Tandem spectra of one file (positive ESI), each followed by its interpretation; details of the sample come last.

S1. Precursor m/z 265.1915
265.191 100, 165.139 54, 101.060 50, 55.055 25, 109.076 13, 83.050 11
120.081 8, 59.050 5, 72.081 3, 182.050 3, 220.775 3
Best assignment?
Tentative composition C15H25N2O2+. RT 3.0 min.
Annotated peaks: 55.055 C4H7+ | 59.050 C3H7O+ | 72.081 C4H10N+ | 83.050 C5H7O+ | 101.060 C5H9O2+ | 109.076 C6H9N2+ | 120.081 C8H10N+ | 165.139 C10H17N2+ | 265.191 C15H25N2O2+ (precursor)

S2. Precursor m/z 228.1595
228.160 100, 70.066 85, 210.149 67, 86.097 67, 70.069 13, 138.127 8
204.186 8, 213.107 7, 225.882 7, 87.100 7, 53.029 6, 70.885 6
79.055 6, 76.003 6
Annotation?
Tentative composition C12H22NO3+. RT 3.1 min.
Annotated peaks: 70.066 C4H8N+ | 76.003 CH2NO3+ | 79.055 C6H7+ | 86.097 C5H12N+ | 138.127 C9H16N+ loss of C3H6O3 | 210.149 C12H20NO2+ loss of H2O | 228.160 C12H22NO3+ (precursor)

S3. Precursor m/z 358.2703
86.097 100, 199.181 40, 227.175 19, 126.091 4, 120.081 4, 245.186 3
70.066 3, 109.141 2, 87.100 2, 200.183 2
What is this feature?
C18H36N3O4+; most likely C18H35N3O4 as [M+H]+. No structure assigned. RT 3.1 min.
Structure candidates for C18H35N3O4 [M+H]+, most likely first: Leu-leu-leu, CC(C)CC(N)C(=O)NC(CC(C)C)C(=O)NC(CC(C)C)C(=O)O (15%) | Ile-Ile-Ile, CCC(C)C(N)C(=O)NC(C(=O)NC(C(=O)O)C(C)CC)C(C)CC (4%) | other (81%)
Annotated peaks: 86.097 C5H12N+ | 126.091 C7H12NO+ | 199.181 C11H23N2O+ | 227.175 C12H23N2O2+

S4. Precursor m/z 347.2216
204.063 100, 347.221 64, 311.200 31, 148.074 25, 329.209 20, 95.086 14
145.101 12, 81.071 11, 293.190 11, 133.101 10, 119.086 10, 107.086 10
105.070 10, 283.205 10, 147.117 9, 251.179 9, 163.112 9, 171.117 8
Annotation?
C21H31O4+; most likely C21H30O4 as [M+H]+. No structure assigned. RT 3.1 min.

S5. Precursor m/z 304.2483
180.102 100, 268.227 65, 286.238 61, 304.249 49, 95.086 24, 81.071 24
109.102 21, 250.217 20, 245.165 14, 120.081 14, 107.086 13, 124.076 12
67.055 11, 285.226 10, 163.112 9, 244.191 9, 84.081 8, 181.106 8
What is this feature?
C16H34NO4+; most likely C16H33NO4 as [M+H]+. No structure assigned. RT 3.1 min.
Annotated peaks: 67.055 C5H7+ | 81.071 C6H9+ | 84.081 C5H10N+ | 95.086 C7H11+ | 107.086 C8H11+ | 109.102 C8H13+ | 120.081 C8H10N+ | 124.076 C7H10NO+ | 163.112 C11H15O+ | 244.191 C13H26NO3+ loss of C3H8O | 250.217 C16H28NO+ loss of 3 H2O | 268.227 C16H30NO2+ loss of 2 H2O | 286.238 C16H32NO3+ loss of H2O | 304.249 C16H34NO4+ (precursor)

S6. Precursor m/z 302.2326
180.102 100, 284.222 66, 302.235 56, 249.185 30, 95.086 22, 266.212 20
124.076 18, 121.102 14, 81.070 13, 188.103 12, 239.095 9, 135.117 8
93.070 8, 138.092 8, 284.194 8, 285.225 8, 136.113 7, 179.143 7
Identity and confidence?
C16H32NO4+; most likely C16H31NO4 as [M+H]+. No structure assigned. RT 3.1 min.
Structure candidates for C16H31NO4 [M+H]+, most likely first: CC1NC(CCCCCCCC(O)CC(=O)O)CCC1O (in silico) (17%) | other (83%)
Annotated peaks: 81.070 C6H9+ | 93.070 C7H9+ | 95.086 C7H11+ | 121.102 C9H13+ | 124.076 C7H10NO+ | 135.117 C10H15+ | 136.113 C9H14N+ | 138.092 C8H12NO+ | 249.185 C16H25O2+ loss of 2 H2O + NH3 | 266.212 C16H28NO2+ loss of 2 H2O | 284.222 C16H30NO3+ loss of H2O | 302.235 C16H32NO4+ (precursor)

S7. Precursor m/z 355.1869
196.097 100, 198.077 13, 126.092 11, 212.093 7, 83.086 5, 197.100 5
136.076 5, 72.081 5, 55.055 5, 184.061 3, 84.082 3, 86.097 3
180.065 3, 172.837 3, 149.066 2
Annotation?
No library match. Tentative formulas, best first: C17H27N2O6+, score 0.22. Low-mass fragments fit 126.092 C7H12NO+, 83.086 C6H11+. RT 3.1 min.

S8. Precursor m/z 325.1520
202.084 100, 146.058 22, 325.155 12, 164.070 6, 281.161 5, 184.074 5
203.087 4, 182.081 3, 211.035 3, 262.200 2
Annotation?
C17H22N2NaO3+; most likely C17H22N2O3 as [M+Na]+. No structure assigned. RT 3.2 min.
Annotated peaks: 146.058 C7H9NNaO+ | 164.070 C9H10NO2+ | 184.074 C10H11NNaO+ | 202.084 C10H13NNaO2+ | 325.155 C17H22N2NaO3+ (precursor)

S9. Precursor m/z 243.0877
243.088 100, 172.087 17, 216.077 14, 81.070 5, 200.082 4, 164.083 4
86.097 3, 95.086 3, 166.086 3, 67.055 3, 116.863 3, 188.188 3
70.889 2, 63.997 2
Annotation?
[M+H]+ of C12H10N4O2; probably lumichrome, Cc1cc2nc3[nH]c(=O)[nH]c(=O)c3nc2cc1C or a near isomer. RT 3.2 min.
Structure candidates for C12H10N4O2 [M+H]+, most likely first: lumichrome, Cc1cc2nc3[nH]c(=O)[nH]c(=O)c3nc2cc1C (45%) | 9,10-dimethylbenzo[g]pteridine-2,4-dione, Cc1cccc2nc3c(=O)[nH]c(=O)nc-3n(C)c12 (4%) | other (51%)
Annotated peaks: 67.055 C5H7+ | 172.087 C10H10N3+ loss of C2HNO2 | 200.082 C11H10N3O+ loss of HNCO | 216.077 C11H10N3O2+ loss of HCN | 243.088 C12H11N4O2+ (precursor)

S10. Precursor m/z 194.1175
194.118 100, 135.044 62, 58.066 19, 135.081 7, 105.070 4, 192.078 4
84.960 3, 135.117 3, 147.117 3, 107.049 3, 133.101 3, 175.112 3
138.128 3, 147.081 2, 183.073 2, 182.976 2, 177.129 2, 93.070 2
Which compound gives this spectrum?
Tentatively (4-carboxyphenyl)methyl-trimethylazanium, C[N+](C)(C)Cc1ccc(C(=O)O)cc1 (C11H16NO2, [M]+). RT 3.2 min.
Structure candidates for C11H16NO2 [M]+, most likely first: (4-carboxyphenyl)methyl-trimethylazanium, C[N+](C)(C)Cc1ccc(C(=O)O)cc1 (54%) | (3-carboxyphenyl)methyl-trimethylazanium, C[N+](C)(C)Cc1cccc(C(=O)O)c1 (6%) | other (40%)
Annotated peaks: 58.066 C3H8N+ | 105.070 C8H9+ loss of C3H7NO2 | 107.049 C7H7O+ loss of C4H9NO | 133.101 C10H13+ loss of CH3NO2 | 135.044 C8H7O2+ loss of C3H9N | 135.081 C9H11O+ loss of C2H5NO | 135.117 C10H15+ loss of CHNO2 | 138.128 C9H16N+ loss of C2O2 | 194.118 C11H16NO2+ (precursor)

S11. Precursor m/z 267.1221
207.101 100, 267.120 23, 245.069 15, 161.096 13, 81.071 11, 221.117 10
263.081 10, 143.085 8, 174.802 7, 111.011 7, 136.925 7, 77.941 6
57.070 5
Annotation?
C14H19O5+; most likely C14H18O5 as [M+H]+. No structure assigned. RT 3.2 min.
Structure candidates for C14H18O5 [M+H]+, most likely first: Cc1c(C=CCCC(=O)O)oc(CCC(=O)O)c1C (in silico) (17%) | other (83%)
Annotated peaks: 57.070 C4H9+ | 81.071 C6H9+ | 143.085 C11H11+ | 161.096 C11H13O+ | 207.101 C12H15O3+ loss of C2H4O2 | 221.117 C13H17O3+ loss of CH2O2

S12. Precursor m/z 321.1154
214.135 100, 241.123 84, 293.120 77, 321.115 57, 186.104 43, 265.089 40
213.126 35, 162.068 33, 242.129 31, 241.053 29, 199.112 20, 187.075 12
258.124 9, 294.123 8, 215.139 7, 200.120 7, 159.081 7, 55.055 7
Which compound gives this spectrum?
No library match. Tentative formulas, best first: C17H21O4S+, score 0.53. The first would be C17H20O4S as [M+H]+. If C17H21O4S+: fragments: 293.120 C16H21O3S+, 265.089 C14H17O3S+, 241.123 C16H17O2+, 241.053 C11H13O4S+, 199.112 C14H15O+, 187.075 C12H11O2+, 159.081 C11H11O+, 55.055 C4H7+. Neutral losses: CO to 293.120. RT 3.2 min.

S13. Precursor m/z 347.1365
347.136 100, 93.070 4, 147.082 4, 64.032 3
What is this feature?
Tentative composition C19H20N2NaO3+. RT 3.2 min.
Structure candidates for C19H20N2O3 [M+Na]+, most likely first: amphotalide, Nc1ccc(OCCCCCN2C(=O)c3ccccc3C2=O)cc1 (30%) | other (70%)
Annotated peaks: 64.032 C5H4+• | 93.070 C7H9+ | 347.136 C19H20N2NaO3+ (precursor)

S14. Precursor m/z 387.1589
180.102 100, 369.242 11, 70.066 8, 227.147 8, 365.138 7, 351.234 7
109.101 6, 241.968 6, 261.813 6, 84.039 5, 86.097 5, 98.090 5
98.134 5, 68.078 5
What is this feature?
Tentative composition C17H27N2O6S+. A better scan would help confirm this. RT 3.3 min.
Annotated peaks: 70.066 C4H8N+ | 86.097 C5H12N+ | 109.101 C8H13+ | 180.102 C10H14NO2+ | 227.147 C13H23OS+

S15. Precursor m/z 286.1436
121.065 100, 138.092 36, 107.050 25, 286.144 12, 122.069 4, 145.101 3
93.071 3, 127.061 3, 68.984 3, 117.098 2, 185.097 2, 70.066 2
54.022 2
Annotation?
Likely 3-(4-hydroxyphenyl)-N-[2-(4-hydroxyphenyl)ethyl]propanamide, O=C(CCc1ccc(O)cc1)NCCc1ccc(O)cc1 (C17H19NO3, [M+H]+). RT 3.3 min.
Structure candidates for C17H19NO3 [M+H]+, most likely first: 3-(4-hydroxyphenyl)-N-[2-(4-hydroxyphenyl)ethyl]propanamide, O=C(CCc1ccc(O)cc1)NCCc1ccc(O)cc1 (72%) | other (28%)
Annotated peaks: 107.050 C7H7O+ hydroxybenzyl | 121.065 C8H9O+ from *CCc1ccc(O)cc1 | 138.092 C8H12NO+ from *NCCc1ccc(O)cc1 | 286.144 C17H20NO3+ (precursor)

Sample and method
Species: Rattus norvegicus
Acquired on: Q Exactive
Study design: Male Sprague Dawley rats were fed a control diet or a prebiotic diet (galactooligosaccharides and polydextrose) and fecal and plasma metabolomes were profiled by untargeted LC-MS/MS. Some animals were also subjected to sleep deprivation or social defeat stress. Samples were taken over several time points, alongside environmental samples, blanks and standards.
Latitude and longitude as deposited: 42.06 N, 87.67 W
Sleep: sleep deprivation
Material: feces
Extract: methanol-water methanol-water (1:1)
Strain: Sprague Dawley
Time: time point 4
Treatment: prebiotic diet (GOS and polydextrose)
Method: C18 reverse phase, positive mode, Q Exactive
Title: ONR Primary - Stool and Plasma
Keywords: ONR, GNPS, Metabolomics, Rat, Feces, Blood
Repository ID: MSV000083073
